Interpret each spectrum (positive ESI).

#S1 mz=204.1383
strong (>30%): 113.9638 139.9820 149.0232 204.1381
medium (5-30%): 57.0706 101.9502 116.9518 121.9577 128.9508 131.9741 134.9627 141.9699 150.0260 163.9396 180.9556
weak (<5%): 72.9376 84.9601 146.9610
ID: Ion formula probably C13H18NO+. This spectrum alone may not be enough to confirm it. Some main peaks are unassigned, so the spectrum may be mixed. Observed at 592 s.

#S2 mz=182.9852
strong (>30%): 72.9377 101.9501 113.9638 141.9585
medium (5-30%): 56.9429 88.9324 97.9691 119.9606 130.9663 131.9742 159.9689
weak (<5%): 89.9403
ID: Likely inorganic or metal-containing ion. Observed at 596 s.

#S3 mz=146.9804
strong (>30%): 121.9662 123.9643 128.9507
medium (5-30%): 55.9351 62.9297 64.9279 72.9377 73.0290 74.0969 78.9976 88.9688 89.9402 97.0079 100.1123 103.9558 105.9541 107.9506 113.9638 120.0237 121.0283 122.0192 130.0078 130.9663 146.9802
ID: No annotation. Observed at 601 s.

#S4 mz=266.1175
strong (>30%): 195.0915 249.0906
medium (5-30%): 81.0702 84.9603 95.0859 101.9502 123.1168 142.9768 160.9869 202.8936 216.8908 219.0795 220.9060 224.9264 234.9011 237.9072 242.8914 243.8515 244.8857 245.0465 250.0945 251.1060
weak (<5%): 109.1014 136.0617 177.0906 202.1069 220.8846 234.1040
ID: The ion is C17H16NO2+. Observed at 581 s.

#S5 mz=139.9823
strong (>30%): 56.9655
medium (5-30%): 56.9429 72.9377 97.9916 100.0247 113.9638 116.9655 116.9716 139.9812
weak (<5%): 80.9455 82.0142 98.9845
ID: Likely inorganic or metal-containing ion. Observed at 587 s.

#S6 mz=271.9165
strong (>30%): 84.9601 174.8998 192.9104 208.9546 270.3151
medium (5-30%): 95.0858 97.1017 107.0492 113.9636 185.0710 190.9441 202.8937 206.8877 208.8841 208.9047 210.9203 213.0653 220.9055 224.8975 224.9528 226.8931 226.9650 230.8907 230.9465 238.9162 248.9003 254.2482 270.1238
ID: Likely inorganic or metal-containing ion. Observed at 599 s.

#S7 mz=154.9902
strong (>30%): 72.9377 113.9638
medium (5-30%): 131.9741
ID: Likely inorganic or metal-containing ion. Observed at 596 s.

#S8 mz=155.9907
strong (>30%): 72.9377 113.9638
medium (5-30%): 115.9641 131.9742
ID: Likely inorganic or metal-containing ion. Observed at 584 s.

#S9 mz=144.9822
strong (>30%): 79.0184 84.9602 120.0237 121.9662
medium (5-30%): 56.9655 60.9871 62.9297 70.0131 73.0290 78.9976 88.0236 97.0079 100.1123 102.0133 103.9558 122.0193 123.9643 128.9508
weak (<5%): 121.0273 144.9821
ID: Precursor loses C2H4O2 to 84.9602. Observed at 584 s.

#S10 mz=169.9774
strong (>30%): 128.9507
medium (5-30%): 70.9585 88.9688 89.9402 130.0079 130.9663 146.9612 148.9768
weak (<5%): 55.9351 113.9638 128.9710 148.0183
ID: Likely inorganic or metal-containing ion. Observed at 590 s.

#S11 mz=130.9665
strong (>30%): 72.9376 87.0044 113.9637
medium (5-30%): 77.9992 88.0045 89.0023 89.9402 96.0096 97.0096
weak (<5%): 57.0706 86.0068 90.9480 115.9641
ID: Likely inorganic or metal-containing ion. A better scan would help confirm this. Observed at 582 s.

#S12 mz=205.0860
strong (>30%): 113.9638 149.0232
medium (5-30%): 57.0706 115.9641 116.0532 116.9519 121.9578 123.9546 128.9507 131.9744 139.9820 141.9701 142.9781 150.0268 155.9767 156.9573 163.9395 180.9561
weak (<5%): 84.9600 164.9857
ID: Ion formula probably C12H13O3+. Observed at 595 s.
Annotated peaks: 57.0706: C4H9+ | 149.0232: C8H5O3+ loss of C4H8

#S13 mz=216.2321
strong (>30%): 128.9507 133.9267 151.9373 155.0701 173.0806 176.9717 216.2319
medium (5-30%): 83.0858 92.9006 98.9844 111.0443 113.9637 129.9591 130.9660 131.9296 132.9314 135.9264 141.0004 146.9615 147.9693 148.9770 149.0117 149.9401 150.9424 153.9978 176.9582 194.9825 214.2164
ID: Ion formula probably C13H30NO+. This spectrum alone may not be enough to confirm it. Some main peaks are unassigned, so the spectrum may be mixed. Observed at 580 s.

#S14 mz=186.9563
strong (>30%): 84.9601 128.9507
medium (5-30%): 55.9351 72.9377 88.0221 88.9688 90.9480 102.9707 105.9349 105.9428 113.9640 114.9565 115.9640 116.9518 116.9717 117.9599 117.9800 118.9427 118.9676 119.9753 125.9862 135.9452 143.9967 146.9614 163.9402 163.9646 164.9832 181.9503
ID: Likely inorganic or metal-containing ion. Observed at 594 s.

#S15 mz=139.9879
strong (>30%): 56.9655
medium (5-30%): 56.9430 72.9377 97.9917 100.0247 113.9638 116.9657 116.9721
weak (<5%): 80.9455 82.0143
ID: Likely inorganic or metal-containing ion. Observed at 587 s.

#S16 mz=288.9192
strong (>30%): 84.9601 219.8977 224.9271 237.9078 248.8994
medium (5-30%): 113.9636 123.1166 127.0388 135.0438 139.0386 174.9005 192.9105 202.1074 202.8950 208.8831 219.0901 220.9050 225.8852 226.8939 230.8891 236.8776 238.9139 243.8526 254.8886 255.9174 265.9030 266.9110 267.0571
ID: Likely inorganic or metal-containing ion. Observed at 576 s.

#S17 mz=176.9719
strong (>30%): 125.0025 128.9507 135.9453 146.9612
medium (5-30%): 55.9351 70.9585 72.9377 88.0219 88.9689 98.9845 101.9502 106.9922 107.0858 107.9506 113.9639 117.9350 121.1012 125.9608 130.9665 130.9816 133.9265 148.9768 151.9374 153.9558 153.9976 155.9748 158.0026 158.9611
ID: Likely inorganic or metal-containing ion. Observed at 598 s.

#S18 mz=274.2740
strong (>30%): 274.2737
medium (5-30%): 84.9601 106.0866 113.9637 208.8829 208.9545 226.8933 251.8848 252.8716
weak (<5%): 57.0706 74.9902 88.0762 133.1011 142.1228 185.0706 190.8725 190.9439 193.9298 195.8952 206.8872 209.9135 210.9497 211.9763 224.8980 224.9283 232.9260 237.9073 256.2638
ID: The ion is C16H36NO2+. Observed at 599 s.

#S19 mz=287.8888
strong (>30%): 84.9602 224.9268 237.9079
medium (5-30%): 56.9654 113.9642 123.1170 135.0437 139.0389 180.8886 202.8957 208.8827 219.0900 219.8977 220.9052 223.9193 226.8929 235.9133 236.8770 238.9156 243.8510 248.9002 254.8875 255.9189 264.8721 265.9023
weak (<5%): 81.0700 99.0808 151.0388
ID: Likely inorganic or metal-containing ion. Observed at 599 s.

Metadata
Organism or sample type: Nelumbo nucifera
Instrument: Q Exactive
Study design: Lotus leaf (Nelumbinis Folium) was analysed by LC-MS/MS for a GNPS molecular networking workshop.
Method: Q Exactive
Material: leaf
Data set: Workshop molecular network
